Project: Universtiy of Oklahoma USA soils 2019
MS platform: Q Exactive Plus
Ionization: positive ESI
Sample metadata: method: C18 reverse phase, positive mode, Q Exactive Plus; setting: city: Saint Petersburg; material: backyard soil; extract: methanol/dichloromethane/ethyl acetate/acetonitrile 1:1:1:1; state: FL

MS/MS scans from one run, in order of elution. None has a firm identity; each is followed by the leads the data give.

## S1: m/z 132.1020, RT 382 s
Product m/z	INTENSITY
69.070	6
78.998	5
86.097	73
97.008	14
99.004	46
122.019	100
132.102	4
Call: Ion formula C6H14NO2+; adduct and structure open. Some main peaks are unassigned, so the spectrum may be mixed.

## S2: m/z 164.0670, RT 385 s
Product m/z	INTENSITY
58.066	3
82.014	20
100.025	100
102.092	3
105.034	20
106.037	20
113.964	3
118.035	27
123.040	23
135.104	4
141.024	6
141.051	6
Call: Probably not a sample metabolite as such: magnesium adduct ion, MgC6H10N3O+.

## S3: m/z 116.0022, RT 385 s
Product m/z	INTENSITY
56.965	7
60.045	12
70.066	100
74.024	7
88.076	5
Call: Formula: undetermined. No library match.

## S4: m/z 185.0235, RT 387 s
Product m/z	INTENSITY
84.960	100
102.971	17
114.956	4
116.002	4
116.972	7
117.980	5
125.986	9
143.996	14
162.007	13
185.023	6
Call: Probably not a sample metabolite as such: calcium adduct ion, CaC5H9N2O3+.

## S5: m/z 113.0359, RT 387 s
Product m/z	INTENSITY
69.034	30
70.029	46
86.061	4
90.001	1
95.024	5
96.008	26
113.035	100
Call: [M+H]+ of C4H4N2O2; best candidate, uncertain: Uracil, O=c1cc[nH]c(=O)[nH]1.
Candidates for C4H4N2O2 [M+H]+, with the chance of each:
  52% Uracil, O=c1cc[nH]c(=O)[nH]1
  48% none of these
Fragment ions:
  113.035: C4H5N2O2+ (precursor)
  96.008: C4H2NO2+ (loss of NH3)
  95.024: C4H3N2O+ (loss of H2O)
  70.029: C3H4NO+ (loss of HNCO)

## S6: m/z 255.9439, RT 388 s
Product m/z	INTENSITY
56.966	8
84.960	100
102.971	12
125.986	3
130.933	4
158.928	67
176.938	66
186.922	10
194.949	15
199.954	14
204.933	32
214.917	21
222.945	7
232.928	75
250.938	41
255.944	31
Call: Likely inorganic or metal-containing ion.

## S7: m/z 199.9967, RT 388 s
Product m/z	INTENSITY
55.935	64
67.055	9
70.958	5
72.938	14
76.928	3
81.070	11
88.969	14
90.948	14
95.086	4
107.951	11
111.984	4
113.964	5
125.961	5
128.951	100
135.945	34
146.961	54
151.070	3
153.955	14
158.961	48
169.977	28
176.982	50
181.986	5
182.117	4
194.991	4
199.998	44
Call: Likely inorganic or metal-containing ion.

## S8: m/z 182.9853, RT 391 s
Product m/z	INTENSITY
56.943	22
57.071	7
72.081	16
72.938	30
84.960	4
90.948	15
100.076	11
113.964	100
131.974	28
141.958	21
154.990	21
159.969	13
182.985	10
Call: Likely inorganic or metal-containing ion.

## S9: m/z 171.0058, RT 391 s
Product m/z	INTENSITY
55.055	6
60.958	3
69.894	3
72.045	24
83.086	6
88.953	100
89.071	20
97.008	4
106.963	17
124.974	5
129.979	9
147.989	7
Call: Formula: undetermined. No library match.

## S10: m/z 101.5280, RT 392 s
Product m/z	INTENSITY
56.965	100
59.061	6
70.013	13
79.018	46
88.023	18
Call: Formula: undetermined. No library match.

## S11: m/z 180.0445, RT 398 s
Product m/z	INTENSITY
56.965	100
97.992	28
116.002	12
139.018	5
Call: Probably not a sample metabolite as such: calcium adduct ion, CaC6H10N3O+.

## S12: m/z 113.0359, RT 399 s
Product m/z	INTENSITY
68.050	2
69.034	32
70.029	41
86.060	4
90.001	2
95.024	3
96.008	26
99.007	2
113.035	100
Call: [M+H]+ of C4H4N2O2; best candidate, uncertain: Uracil, O=c1cc[nH]c(=O)[nH]1.
Candidates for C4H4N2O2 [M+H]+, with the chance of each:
  52% Uracil, O=c1cc[nH]c(=O)[nH]1
  48% none of these
Fragment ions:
  113.035: C4H5N2O2+ (precursor)
  96.008: C4H2NO2+ (loss of NH3)
  95.024: C4H3N2O+ (loss of H2O)
  70.029: C3H4NO+ (loss of HNCO)

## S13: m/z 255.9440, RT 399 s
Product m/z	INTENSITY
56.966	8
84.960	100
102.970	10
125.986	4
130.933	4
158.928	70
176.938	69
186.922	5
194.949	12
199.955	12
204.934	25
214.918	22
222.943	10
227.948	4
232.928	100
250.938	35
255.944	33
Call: Likely inorganic or metal-containing ion.

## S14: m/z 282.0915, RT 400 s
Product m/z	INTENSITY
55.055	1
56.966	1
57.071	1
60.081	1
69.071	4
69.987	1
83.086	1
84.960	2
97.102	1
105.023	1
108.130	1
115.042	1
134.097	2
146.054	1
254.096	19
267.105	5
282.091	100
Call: Mass differences fit CO to 254.096. Fragments with one fitting formula: 134.097 C9H12N+, 69.071 C5H9+, 60.081 C3H10N+. Tentative formulas, best first: C20H12NO+, score 0.67. If right, neutral C20H11NO, [M+H]+. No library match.

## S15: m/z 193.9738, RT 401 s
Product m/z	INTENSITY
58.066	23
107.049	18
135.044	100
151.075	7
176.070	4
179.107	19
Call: Formula: undetermined. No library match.

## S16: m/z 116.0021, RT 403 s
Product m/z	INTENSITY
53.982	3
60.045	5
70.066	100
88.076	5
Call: Formula: undetermined. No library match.
